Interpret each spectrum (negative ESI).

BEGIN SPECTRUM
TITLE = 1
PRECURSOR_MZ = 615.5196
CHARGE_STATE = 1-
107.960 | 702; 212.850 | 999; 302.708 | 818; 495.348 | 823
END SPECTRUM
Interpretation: Reads as inorganic or metal-containing ion. Estimated probability 0.65. RT = 14.2 min Collision energy 30.

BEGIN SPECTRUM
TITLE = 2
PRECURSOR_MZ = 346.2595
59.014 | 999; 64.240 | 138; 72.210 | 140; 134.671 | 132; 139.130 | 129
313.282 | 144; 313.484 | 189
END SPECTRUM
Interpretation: Ion formula C18H36NO5-; adduct and structure open. Estimated probability 0.97. The spectrum may be mixed. RT = 13.9 min Collision energy 30.
Peak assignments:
- 59.014: C2H3O2-

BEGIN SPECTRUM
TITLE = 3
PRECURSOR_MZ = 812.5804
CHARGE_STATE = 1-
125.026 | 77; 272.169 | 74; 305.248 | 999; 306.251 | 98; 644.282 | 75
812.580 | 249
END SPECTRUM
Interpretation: Probably PC O-36:4, C44H82NO7P, as [M+HCOO]-. Estimated probability 0.72. RT = 14.1 min Collision energy 30.
Peak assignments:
- 305.248: C20H33O2-
- 812.580: C45H83NO9P- precursor

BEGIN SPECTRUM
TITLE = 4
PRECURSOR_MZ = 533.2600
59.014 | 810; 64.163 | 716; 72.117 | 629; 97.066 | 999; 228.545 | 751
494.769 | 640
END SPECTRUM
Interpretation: Tentative composition C25H41O12-. Another ion of the same compound would help confirm this. Some main peaks are unassigned, so the spectrum may be mixed. The spectrum may be mixed. RT = 14.0 min Collision energy 30.

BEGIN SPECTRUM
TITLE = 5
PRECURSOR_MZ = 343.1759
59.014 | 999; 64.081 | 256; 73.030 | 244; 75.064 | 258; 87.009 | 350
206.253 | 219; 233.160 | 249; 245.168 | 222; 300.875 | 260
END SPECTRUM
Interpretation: Tentative composition C17H27O7-. Estimated probability 0.79. The spectrum may be mixed. RT = 14.3 min Collision energy 30.
Peak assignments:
- 59.014: C2H3O2-
- 73.030: C3H5O2-
- 87.009: C3H3O3-

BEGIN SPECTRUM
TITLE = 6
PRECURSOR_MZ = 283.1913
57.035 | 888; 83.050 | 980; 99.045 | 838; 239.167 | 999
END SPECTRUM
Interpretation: Tentative composition C16H27O4-. Estimated probability 0.64. The spectrum may be mixed. RT = 14.2 min Collision energy 30.
Peak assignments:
- 57.035: C3H5O-
- 83.050: C5H7O-
- 99.045: C5H7O2- (loss of C11H20O2)

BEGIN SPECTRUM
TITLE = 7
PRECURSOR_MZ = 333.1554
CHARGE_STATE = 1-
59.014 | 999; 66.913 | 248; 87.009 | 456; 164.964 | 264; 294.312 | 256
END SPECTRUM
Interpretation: Tentative composition C15H25O8-. Estimated probability 0.85. RT = 13.7 min Collision energy 30.
Peak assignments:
- 59.014: C2H3O2-
- 87.009: C3H3O3-

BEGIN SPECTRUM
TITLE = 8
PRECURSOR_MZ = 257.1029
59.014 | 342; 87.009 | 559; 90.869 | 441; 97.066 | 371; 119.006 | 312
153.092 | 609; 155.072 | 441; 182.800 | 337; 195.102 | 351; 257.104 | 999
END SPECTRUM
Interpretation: Tentative composition C12H17O6-. Estimated probability 0.64. The spectrum may be mixed. RT = 13.5 min Collision energy 30.
Peak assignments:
- 59.014: C2H3O2- (loss of C10H14O4)
- 87.009: C3H3O3- (loss of C9H14O3)
- 97.066: C6H9O- (loss of C6H8O5)
- 153.092: C9H13O2- (loss of C3H4O4)
- 155.072: C8H11O3- (loss of C4H6O3)
- 195.102: C11H15O3- (loss of CH2O3)
- 257.104: C12H17O6- precursor

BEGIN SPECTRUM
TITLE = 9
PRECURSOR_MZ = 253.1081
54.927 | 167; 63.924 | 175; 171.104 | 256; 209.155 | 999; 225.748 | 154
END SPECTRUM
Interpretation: Tentative composition C13H17O5-. Another ion of the same compound would help confirm this. The spectrum may be mixed. RT = 13.5 min Collision energy 30.

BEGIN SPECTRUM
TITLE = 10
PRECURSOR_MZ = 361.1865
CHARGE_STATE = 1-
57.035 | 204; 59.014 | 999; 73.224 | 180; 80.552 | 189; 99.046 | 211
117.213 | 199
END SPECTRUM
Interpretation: Ion formula C17H29O8-; adduct and structure open. Estimated probability 0.99. The spectrum may be mixed. RT = 13.5 min Collision energy 30.
Peak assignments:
- 57.035: C3H5O-
- 59.014: C2H3O2-
- 99.046: C5H7O2-

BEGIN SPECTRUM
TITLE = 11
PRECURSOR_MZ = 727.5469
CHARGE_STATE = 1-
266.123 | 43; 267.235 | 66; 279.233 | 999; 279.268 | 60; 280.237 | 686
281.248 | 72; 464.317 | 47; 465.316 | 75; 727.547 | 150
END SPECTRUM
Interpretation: A weak lead: PE O-36:3, C41H78NO7P, [M-H]-. What was isolated is the M+1 isotope of that ion. Estimated probability 0.60. RT = 13.7 min Collision energy 30.

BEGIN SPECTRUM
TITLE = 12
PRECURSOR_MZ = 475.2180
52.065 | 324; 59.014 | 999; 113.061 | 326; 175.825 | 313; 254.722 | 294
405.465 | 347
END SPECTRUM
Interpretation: Tentative composition C22H35O11-. Another ion of the same compound would help confirm this. Estimated probability 0.70. The spectrum may be mixed. RT = 13.8 min Collision energy 30.
Peak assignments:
- 59.014: C2H3O2-
- 113.061: C6H9O2-

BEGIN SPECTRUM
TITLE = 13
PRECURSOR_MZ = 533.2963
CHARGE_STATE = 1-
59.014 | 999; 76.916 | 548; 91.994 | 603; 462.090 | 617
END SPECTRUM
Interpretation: Tentative composition C26H45O11-. Another ion of the same compound would help confirm this. Some main peaks are unassigned, so the spectrum may be mixed. RT = 13.9 min Collision energy 30.

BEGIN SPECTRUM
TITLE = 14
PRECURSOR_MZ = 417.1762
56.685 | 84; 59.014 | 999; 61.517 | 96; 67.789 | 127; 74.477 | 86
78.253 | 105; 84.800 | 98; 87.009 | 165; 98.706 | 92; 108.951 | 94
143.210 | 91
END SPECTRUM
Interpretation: Ion formula C19H29O10-; adduct and structure open. Estimated probability 0.90. The spectrum may be mixed. RT = 13.4 min Collision energy 30.
Peak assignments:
- 59.014: C2H3O2-
- 87.009: C3H3O3-

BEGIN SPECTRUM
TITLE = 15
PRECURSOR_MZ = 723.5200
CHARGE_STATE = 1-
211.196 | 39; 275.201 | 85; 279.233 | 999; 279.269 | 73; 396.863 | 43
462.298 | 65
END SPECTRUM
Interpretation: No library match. No confident formula. RT = 13.4 min Collision energy 30.

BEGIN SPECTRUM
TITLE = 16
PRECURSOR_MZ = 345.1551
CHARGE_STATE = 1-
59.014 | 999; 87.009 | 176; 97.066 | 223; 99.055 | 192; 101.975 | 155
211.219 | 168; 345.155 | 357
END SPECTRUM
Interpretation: Tentative composition C16H25O8-. Estimated probability 0.81. RT = 14.2 min Collision energy 30.
Peak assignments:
- 59.014: C2H3O2-
- 87.009: C3H3O3-
- 97.066: C6H9O-
- 345.155: C16H25O8- precursor

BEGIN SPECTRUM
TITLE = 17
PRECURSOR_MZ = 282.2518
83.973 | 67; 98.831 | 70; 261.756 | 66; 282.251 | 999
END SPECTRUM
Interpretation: Tentative composition C18H33O2-. What was isolated is the M+1 isotope of that ion. RT = 14.0 min Collision energy 30.

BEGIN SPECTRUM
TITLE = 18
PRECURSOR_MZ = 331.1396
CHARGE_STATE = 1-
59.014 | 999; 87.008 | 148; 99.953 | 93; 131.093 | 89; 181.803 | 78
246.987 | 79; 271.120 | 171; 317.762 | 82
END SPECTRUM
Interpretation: Ion formula C15H23O8-; adduct and structure open. This scan alone may not settle the call. Estimated probability 0.98. RT = 13.9 min Collision energy 30.
Peak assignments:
- 59.014: C2H3O2-
- 87.008: C3H3O3-

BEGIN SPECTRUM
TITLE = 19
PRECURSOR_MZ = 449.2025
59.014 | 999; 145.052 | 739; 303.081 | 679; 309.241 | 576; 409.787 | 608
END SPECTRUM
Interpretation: Tentative composition C20H33O11-. Another ion of the same compound would help confirm this. Some main peaks are unassigned, so the spectrum may be mixed. RT = 14.0 min Collision energy 30.

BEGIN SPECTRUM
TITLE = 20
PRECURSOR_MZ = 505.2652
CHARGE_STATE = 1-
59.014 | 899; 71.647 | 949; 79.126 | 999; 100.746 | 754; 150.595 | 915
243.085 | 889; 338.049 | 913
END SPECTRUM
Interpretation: Tentative composition C24H41O11-. Another ion of the same compound would help confirm this. Some main peaks are unassigned, so the spectrum may be mixed. RT = 13.7 min Collision energy 30.

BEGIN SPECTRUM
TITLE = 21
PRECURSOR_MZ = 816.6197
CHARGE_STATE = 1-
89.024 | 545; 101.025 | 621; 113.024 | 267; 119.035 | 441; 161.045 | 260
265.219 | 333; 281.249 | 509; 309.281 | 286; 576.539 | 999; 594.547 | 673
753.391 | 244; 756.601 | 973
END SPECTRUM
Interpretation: Ion formula C45H86NO11-; adduct and structure open. Estimated probability 0.97. RT = 14.3 min Collision energy 30.
Peak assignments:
- 89.024: C3H5O3-
- 101.025: C4H5O3-
- 113.024: C5H5O3-
- 119.035: C4H7O4-
- 161.045: C6H9O5-
- 281.249: C18H33O2-
- 594.547: C37H72NO4-
- 756.601: C43H82NO9- (loss of C2H4O2)

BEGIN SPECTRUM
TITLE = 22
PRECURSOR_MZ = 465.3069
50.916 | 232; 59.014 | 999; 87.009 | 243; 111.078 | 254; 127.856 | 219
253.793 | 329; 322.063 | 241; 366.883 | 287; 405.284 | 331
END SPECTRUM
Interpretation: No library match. No confident formula. RT = 14.0 min Collision energy 30.

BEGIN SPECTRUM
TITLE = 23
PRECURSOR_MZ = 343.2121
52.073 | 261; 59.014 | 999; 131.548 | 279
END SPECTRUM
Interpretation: Ion formula C18H31O6-; adduct and structure open. This scan alone may not settle the call. Estimated probability 0.97. The spectrum may be mixed. RT = 13.9 min Collision energy 30.
Peak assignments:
- 59.014: C2H3O2-

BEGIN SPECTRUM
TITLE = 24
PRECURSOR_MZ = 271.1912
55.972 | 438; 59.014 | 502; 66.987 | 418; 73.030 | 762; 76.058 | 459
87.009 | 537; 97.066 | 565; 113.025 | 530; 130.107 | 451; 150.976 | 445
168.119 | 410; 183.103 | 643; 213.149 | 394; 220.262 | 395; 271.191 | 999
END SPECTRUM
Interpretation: Tentative composition C15H27O4-. Estimated probability 0.90. The spectrum may be mixed. RT = 13.9 min Collision energy 30.
Peak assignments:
- 59.014: C2H3O2-
- 73.030: C3H5O2- (loss of C12H22O2)
- 87.009: C3H3O3- (loss of C12H24O)
- 97.066: C6H9O- (loss of C9H18O3)
- 113.025: C5H5O3- (loss of C10H22O)
- 183.103: C10H15O3- (loss of C5H12O)
- 213.149: C12H21O3- (loss of C3H6O)
- 271.191: C15H27O4- precursor

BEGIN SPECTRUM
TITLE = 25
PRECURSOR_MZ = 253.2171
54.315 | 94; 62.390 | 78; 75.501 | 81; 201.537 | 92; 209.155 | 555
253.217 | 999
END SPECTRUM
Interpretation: Ion formula C16H29O2-; adduct and structure open. This scan alone may not settle the call. Estimated probability 0.98. The spectrum may be mixed. RT = 14.4 min Collision energy 30.
Peak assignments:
- 209.155: C13H21O2- (loss of C3H8)
- 253.217: C16H29O2- precursor

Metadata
Species: Caenorhabditis elegans
MS platform: Thermo Orbitrap ID-X Tribrid
Sample: material: whole worms (day 1 adults); method: negative mode lipidomics, C18; genotype: osm-8(dr170) ptr-23(dr180) double mutant; time: day 1 adult; medium: NGM plates with OP50, 51 mM NaCl; sample source: C.Elegans tissue
Title: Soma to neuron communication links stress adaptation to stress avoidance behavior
